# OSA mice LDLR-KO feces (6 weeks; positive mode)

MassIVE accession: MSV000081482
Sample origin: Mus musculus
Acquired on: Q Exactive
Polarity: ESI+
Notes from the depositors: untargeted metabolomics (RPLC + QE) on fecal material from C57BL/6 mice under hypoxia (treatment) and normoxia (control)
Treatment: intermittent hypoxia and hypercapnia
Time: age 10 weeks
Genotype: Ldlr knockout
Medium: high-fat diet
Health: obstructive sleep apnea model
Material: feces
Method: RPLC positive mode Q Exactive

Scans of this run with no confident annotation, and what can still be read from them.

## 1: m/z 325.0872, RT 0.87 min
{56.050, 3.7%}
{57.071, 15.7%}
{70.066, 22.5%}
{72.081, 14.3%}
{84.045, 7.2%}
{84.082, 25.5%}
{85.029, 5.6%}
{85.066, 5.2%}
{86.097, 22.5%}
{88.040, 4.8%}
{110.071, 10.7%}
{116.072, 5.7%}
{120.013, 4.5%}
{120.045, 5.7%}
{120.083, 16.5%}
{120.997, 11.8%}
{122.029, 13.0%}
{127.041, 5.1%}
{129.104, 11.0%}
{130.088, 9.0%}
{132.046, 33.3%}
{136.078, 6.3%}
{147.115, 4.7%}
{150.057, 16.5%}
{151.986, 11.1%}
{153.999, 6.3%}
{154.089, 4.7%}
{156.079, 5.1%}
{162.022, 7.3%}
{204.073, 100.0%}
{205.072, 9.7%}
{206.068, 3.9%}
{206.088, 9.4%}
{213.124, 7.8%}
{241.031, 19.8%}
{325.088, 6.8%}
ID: Ion C11H21N2O5S2+, likely [M+H]+ of C11H20N2O5S2; structure open. A better scan would help confirm this.
Possible structures for C11H20N2O5S2 [M+H]+ (probability): 0.18 CCCCC(=O)NC(CSSCC(N)C(=O)O)C(=O)O (in silico); 0.82 something else
Peak assignments: 325.088 precursor; 241.031 C6H13N2O4S2+ loss of C5H8O; 213.124 C10H17N2O3+; 205.072 C9H17OS2+; 162.022 C5H8NO3S+; 153.999 C3H8NO2S2+; 150.057 C5H12NO2S+; 136.078 C5H14NOS+; 120.045 C7H6NO+; 88.040 C3H6NO2+; 86.097 C5H12N+; 85.066 C5H9O+; 85.029 C4H5O2+; 84.082 C5H10N+; 84.045 C4H6NO+; 72.081 C4H10N+; 70.066 C4H8N+; 57.071 C4H9+

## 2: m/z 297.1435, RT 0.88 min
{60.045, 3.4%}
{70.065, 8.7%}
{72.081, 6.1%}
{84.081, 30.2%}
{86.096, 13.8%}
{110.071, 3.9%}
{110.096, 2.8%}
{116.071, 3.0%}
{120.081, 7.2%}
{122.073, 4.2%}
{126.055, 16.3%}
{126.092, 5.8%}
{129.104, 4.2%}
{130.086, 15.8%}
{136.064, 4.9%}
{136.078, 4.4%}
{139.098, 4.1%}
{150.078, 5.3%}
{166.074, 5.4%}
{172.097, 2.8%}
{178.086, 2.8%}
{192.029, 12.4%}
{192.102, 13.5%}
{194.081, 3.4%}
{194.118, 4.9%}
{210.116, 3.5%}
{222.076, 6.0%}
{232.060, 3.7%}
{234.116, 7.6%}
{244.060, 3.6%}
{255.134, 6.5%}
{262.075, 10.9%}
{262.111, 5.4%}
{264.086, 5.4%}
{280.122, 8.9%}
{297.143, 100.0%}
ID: Tentative composition C14H21N2O5+.
Possible structures for C14H21N2O5 [M]+ (probability): 0.15 CC(=O)NC(CCCC[n+]1cc(O)cc(CO)c1)C(=O)O; 0.85 something else
Peak assignments: 297.143 precursor; 255.134 C12H19N2O4+ loss of C2H2O; 222.076 C11H12NO4+ loss of C3H9NO; 194.118 C11H16NO2+; 194.081 C10H12NO3+; 192.102 C11H14NO2+; 178.086 C10H12NO2+; 172.097 C8H14NO3+; 130.086 C6H12NO2+; 126.092 C7H12NO+; 126.055 C6H8NO2+; 120.081 C8H10N+; 116.071 C5H10NO2+; 110.096 C7H12N+; 86.096 C5H12N+; 84.081 C5H10N+; 72.081 C4H10N+; 70.065 C4H8N+; 60.045 C2H6NO+

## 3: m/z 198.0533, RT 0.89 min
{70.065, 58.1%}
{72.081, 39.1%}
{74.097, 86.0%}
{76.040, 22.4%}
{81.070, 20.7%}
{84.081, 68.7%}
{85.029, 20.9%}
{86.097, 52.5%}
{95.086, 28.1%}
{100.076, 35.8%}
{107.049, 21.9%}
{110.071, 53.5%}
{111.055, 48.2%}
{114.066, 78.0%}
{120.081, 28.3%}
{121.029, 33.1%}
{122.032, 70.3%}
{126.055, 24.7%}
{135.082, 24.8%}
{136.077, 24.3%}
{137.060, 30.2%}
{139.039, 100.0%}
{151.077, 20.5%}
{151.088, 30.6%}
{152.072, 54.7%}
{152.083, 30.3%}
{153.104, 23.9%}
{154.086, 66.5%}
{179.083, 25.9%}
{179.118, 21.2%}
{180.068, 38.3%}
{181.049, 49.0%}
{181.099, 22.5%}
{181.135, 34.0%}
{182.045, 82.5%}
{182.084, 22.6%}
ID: Tentative composition C10H9NNaO2+. This ion alone may not settle the call. Much of the strong signal is not assigned to this ion.

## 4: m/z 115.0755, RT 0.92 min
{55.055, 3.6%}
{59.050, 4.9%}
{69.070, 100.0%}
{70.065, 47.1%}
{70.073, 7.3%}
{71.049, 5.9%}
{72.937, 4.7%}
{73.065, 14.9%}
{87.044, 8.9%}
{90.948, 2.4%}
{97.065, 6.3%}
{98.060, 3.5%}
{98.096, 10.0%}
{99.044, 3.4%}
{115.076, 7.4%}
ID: Neutral losses: C2H2O to 73.065, CH2O2 to 69.070. Fragments with one fitting formula: 87.044 C4H7O2+, 70.065 C4H8N+, 69.070 C5H9+. Commonly read as 70.065 (proline immonium), though other structures fit. No confident formula. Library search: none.

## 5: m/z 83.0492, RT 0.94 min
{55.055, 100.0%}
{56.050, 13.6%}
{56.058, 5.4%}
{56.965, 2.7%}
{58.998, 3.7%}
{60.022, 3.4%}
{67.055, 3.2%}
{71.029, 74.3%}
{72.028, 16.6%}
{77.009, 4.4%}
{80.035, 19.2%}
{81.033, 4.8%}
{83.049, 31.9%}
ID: The ion is C5H7O+.

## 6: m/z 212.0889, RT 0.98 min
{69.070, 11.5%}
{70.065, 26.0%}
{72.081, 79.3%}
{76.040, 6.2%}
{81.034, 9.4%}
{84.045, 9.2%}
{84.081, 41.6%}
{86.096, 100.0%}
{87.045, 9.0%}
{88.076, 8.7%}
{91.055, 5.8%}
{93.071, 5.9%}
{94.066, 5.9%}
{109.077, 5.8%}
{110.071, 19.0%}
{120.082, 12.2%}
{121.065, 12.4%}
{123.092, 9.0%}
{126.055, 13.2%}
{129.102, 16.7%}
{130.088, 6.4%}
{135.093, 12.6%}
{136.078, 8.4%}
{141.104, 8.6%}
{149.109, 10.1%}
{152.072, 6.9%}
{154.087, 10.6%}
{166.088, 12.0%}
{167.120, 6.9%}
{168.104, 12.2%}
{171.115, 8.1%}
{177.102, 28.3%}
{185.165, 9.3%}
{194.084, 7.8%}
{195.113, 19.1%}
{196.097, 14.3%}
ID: Fragments with one fitting formula: 88.076 C4H10NO+, 87.045 C4H7O2+, 86.096 C5H12N+, 84.081 C5H10N+, 84.045 C4H6NO+, 76.040 C2H6NO2+, 72.081 C4H10N+, 70.065 C4H8N+, 69.070 C5H9+. Commonly read as 86.096 (leucine or isoleucine immonium), 84.081 (lysine or pipecolate immonium), 70.065 (proline immonium), though other structures fit. No confident formula. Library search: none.

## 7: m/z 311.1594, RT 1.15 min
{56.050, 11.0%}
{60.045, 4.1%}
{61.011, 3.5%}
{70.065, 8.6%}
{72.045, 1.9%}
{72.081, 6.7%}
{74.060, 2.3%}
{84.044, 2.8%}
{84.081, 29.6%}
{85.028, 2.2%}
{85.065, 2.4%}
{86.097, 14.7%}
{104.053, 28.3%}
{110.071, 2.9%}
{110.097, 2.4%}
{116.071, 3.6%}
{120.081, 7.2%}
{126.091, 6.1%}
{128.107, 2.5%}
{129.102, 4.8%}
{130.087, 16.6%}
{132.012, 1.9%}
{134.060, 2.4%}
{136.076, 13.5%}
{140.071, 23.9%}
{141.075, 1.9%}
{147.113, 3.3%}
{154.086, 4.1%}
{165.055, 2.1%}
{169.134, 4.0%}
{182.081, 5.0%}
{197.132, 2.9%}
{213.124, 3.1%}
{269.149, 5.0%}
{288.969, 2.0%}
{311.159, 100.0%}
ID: Tentative composition C15H23N2O5+.
Peak assignments: 311.159 precursor; 269.149 C13H21N2O4+ loss of C2H2O; 213.124 C10H17N2O3+ loss of C5H6O2; 182.081 C9H12NO3+; 169.134 C9H17N2O+; 165.055 C9H9O3+; 154.086 C8H12NO2+; 147.113 C6H15N2O2+; 140.071 C7H10NO2+; 136.076 C8H10NO+; 134.060 C8H8NO+; 130.087 C6H12NO2+; 129.102 C6H13N2O+; 128.107 C7H14NO+; 126.091 C7H12NO+; 120.081 C8H10N+; 116.071 C5H10NO2+; 110.097 C7H12N+; 86.097 C5H12N+; 85.065 C5H9O+; 85.028 C4H5O2+; 84.081 C5H10N+; 84.044 C4H6NO+; 74.060 C3H8NO+; 72.081 C4H10N+; 72.045 C3H6NO+; 70.065 C4H8N+; 60.045 C2H6NO+; 56.050 C3H6N+

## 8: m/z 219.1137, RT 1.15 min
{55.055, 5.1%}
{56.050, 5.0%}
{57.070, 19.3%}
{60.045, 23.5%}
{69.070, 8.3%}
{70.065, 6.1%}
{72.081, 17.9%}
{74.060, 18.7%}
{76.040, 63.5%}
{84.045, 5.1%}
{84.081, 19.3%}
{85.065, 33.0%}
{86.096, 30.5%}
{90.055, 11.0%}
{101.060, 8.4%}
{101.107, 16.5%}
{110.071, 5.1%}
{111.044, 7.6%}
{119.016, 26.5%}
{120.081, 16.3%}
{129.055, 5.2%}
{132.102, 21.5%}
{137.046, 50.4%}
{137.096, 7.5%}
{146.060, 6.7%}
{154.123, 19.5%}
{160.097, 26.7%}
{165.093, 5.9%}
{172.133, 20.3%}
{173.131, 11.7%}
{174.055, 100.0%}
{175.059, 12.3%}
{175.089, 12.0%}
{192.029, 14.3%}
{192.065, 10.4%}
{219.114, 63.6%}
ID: Neutral losses: C2H7N to 174.055. Fragments with one fitting formula: 120.081 C8H10N+, 86.096 C5H12N+, 84.081 C5H10N+, 84.045 C4H6NO+, 74.060 C3H8NO+, 72.081 C4H10N+, 70.065 C4H8N+, 69.070 C5H9+, 60.045 C2H6NO+, 57.070 C4H9+, 55.055 C4H7+. Commonly read as 120.081 (phenylalanine immonium), 86.096 (leucine or isoleucine immonium), 84.081 (lysine or pipecolate immonium), though other structures fit. Tentative formulas, best first: C12H15N2O2+ (70% of fragment height). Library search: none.

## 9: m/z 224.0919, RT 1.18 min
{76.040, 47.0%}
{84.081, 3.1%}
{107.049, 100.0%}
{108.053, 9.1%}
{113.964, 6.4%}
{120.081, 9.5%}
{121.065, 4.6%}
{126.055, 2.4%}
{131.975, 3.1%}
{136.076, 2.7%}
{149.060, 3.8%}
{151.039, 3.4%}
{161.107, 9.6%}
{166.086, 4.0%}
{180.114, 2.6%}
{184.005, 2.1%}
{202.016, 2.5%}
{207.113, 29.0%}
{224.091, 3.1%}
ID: [M+H]+ of C11H13NO4, probably 2-[3-(4-hydroxyphenyl)propanoylamino]acetic acid, O=C(O)CNC(=O)CCc1ccc(O)cc1.
Possible structures for C11H13NO4 [M+H]+ (probability): 0.72 2-[3-(4-hydroxyphenyl)propanoylamino]acetic acid, O=C(O)CNC(=O)CCc1ccc(O)cc1; 0.28 something else
Peak assignments: 224.091 precursor; 166.086 C9H12NO2+ from *NC(=O)CCc1ccc(O)cc1; 121.065 C8H9O+ from *CCc1ccc(O)cc1; 120.081 C8H10N+; 107.049 C7H7O+ hydroxybenzyl; 76.040 C2H6NO2+

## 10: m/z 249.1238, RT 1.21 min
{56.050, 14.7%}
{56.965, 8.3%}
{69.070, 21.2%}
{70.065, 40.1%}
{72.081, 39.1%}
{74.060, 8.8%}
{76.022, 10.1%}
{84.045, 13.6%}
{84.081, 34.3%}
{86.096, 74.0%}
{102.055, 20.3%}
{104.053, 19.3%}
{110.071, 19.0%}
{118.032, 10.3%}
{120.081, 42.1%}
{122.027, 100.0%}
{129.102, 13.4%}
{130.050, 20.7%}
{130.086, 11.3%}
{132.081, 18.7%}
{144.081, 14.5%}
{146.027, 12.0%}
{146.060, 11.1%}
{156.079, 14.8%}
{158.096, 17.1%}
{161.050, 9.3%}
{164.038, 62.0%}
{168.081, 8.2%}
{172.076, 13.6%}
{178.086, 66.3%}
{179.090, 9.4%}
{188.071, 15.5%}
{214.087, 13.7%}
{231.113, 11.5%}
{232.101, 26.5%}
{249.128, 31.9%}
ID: Tentative composition C13H17N2O3+. A better scan would help confirm this.
Possible structures for C13H16N2O3 [M+H]+ (probability): 0.16 2-amino-3-[2-(2-hydroxyethyl)-1H-indol-3-yl]propanoic acid, NC(Cc1c(CCO)[nH]c2ccccc12)C(=O)O; 0.84 something else
Peak assignments: 231.113 C13H15N2O2+ loss of H2O; 214.087 C13H12NO2+ loss of H2O + NH3; 188.071 C11H10NO2+ loss of C2H7NO; 178.086 C10H12NO2+ loss of C3H5NO; 172.076 C11H10NO+ loss of C2H7NO2; 168.081 C12H10N+ loss of CH7NO3; 158.096 C11H12N+ loss of C2H5NO3; 146.060 C9H8NO+; 144.081 C10H10N+; 132.081 C9H10N+; 130.086 C6H12NO2+; 130.050 C5H8NO3+; 129.102 C6H13N2O+; 120.081 C8H10N+; 102.055 C4H8NO2+; 86.096 C5H12N+; 84.081 C5H10N+; 84.045 C4H6NO+; 74.060 C3H8NO+; 72.081 C4H10N+; 70.065 C4H8N+; 69.070 C5H9+; 56.050 C3H6N+

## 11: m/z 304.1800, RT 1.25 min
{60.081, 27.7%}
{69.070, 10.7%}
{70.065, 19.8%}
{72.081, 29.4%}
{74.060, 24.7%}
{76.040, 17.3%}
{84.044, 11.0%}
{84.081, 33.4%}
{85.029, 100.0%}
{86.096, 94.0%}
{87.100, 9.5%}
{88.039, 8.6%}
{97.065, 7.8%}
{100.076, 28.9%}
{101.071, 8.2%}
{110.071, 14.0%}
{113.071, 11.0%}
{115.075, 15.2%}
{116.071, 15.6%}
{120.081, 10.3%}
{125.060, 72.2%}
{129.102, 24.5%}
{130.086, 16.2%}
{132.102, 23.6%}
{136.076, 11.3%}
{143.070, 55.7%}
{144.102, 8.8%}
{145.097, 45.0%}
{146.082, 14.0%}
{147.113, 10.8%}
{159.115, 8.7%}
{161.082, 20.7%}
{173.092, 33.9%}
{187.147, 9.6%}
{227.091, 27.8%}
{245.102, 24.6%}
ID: Fragments with one fitting formula: 120.081 C8H10N+, 116.071 C5H10NO2+, 113.071 C5H9N2O+, 101.071 C4H9N2O+, 88.039 C3H6NO2+, 86.096 C5H12N+, 85.029 C4H5O2+, 84.081 C5H10N+, 84.044 C4H6NO+, 76.040 C2H6NO2+, 74.060 C3H8NO+, 72.081 C4H10N+, 70.065 C4H8N+, 69.070 C5H9+, 60.081 C3H10N+. Commonly read as 86.096 (leucine or isoleucine immonium), 85.029 (the acylcarnitine marker), 84.081 (lysine or pipecolate immonium), though other structures fit. No confident formula. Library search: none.

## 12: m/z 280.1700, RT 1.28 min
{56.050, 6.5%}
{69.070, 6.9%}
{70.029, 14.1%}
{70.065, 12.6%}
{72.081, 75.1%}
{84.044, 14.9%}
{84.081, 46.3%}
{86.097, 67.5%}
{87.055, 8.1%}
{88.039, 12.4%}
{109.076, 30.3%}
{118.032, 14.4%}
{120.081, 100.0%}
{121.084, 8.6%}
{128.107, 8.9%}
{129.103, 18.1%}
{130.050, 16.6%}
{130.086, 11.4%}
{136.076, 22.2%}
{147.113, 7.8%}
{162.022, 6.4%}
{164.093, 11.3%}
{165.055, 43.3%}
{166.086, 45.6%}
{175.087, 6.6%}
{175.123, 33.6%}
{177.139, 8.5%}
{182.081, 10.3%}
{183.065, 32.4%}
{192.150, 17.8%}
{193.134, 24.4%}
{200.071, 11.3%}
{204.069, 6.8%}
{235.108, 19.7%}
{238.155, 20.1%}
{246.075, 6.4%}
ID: Tentative formulas, best first: C19H22NO+ (49% of fragment height). Top candidate: [M+H]+ of C19H21NO. Under C19H22NO+: fragments: 136.076 C8H10NO+, 128.107 C7H14NO+, 120.081 C8H10N+, 86.097 C5H12N+, 84.081 C5H10N+, 84.044 C4H6NO+, 72.081 C4H10N+, 70.065 C4H8N+, 70.029 C3H4NO+, 69.070 C5H9+, 56.050 C3H6N+. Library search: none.

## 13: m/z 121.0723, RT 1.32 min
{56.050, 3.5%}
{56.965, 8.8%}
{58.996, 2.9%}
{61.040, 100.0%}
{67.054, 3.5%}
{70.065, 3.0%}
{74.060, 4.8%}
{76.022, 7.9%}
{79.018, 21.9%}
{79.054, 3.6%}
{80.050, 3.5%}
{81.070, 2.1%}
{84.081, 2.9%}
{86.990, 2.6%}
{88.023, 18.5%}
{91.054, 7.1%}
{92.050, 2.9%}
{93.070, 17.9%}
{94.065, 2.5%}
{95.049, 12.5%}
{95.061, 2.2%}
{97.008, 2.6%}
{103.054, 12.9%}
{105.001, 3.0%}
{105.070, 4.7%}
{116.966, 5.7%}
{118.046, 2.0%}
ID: Tentative composition C2H9N4O2+. This spectrum alone may not be enough to confirm it.

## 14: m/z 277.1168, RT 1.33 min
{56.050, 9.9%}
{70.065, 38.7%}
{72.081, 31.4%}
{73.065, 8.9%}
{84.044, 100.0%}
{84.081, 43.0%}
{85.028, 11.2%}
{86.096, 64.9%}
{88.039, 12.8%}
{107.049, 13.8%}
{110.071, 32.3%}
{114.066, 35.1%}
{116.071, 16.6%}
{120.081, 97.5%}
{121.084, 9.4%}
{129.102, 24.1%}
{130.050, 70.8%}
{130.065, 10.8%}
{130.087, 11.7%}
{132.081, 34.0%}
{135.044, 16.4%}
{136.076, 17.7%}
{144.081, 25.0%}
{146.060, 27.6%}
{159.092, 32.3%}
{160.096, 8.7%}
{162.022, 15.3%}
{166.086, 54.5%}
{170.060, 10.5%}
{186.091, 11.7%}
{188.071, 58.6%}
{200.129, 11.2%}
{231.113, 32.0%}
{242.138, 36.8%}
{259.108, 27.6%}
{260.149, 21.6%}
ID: Tentative composition C14H17N2O4+.
Peak assignments: 259.108 C14H15N2O3+ loss of H2O; 231.113 C13H15N2O2+ loss of CH2O2; 188.071 C11H10NO2+ loss of C3H7NO2; 186.091 C12H12NO+ loss of C2H5NO3; 170.060 C11H8NO+; 166.086 C9H12NO2+; 159.092 C10H11N2+; 146.060 C9H8NO+; 144.081 C10H10N+; 136.076 C8H10NO+; 135.044 C8H7O2+; 132.081 C9H10N+; 130.087 C6H12NO2+; 130.065 C9H8N+; 130.050 C5H8NO3+; 129.102 C6H13N2O+; 120.081 C8H10N+; 116.071 C5H10NO2+; 107.049 C7H7O+; 88.039 C3H6NO2+; 86.096 C5H12N+; 85.028 C4H5O2+; 84.081 C5H10N+; 84.044 C4H6NO+; 73.065 C4H9O+; 72.081 C4H10N+; 70.065 C4H8N+; 56.050 C3H6N+

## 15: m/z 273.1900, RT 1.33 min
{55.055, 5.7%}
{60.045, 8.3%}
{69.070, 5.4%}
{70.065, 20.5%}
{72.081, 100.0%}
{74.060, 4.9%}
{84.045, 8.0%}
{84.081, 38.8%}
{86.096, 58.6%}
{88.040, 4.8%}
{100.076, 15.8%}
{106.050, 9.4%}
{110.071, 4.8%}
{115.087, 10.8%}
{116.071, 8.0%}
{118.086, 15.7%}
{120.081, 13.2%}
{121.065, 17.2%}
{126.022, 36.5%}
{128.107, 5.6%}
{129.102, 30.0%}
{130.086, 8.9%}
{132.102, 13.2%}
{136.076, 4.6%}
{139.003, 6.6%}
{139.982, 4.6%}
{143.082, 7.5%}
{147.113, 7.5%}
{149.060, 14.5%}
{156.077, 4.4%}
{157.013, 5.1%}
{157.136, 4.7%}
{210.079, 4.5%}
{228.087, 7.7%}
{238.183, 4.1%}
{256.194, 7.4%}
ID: Tentative composition C12H25N4O3+.
Peak assignments: 156.077 C6H10N3O2+; 149.060 C9H9O2+; 147.113 C6H15N2O2+; 143.082 C6H11N2O2+; 136.076 C8H10NO+; 132.102 C6H14NO2+; 130.086 C6H12NO2+; 129.102 C6H13N2O+; 128.107 C7H14NO+; 121.065 C8H9O+; 120.081 C8H10N+; 118.086 C5H12NO2+; 116.071 C5H10NO2+; 115.087 C5H11N2O+; 110.071 C5H8N3+; 106.050 C3H8NO3+; 100.076 C5H10NO+; 88.040 C3H6NO2+; 86.096 C5H12N+; 84.081 C5H10N+; 84.045 C4H6NO+; 74.060 C3H8NO+; 72.081 C4H10N+; 70.065 C4H8N+; 69.070 C5H9+; 60.045 C2H6NO+; 55.055 C4H7+

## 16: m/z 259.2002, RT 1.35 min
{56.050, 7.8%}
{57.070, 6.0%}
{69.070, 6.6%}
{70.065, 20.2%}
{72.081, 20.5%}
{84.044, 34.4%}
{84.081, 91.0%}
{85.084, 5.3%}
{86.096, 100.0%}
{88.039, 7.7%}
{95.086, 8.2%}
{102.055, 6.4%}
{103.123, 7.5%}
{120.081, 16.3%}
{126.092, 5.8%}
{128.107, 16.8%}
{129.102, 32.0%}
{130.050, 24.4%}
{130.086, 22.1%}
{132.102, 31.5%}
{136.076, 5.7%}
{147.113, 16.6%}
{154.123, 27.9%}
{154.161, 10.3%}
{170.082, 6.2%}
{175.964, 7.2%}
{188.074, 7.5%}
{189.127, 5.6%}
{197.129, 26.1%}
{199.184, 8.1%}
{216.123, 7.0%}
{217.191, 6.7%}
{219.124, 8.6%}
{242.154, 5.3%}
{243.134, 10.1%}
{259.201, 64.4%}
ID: Ion C13H27N2O3+, likely [M+H]+ of C13H26N2O3; structure open.
Peak assignments: 259.201 precursor; 217.191 C11H25N2O2+ loss of C2H2O; 197.129 C10H17N2O2+ loss of C3H10O; 154.123 C9H16NO+; 147.113 C6H15N2O2+; 136.076 C8H10NO+; 132.102 C6H14NO2+; 130.086 C6H12NO2+; 130.050 C5H8NO3+; 129.102 C6H13N2O+; 128.107 C7H14NO+; 126.092 C7H12NO+; 120.081 C8H10N+; 103.123 C5H15N2+; 102.055 C4H8NO2+; 95.086 C7H11+; 88.039 C3H6NO2+; 86.096 C5H12N+; 84.081 C5H10N+; 84.044 C4H6NO+; 72.081 C4H10N+; 70.065 C4H8N+; 69.070 C5H9+; 57.070 C4H9+; 56.050 C3H6N+
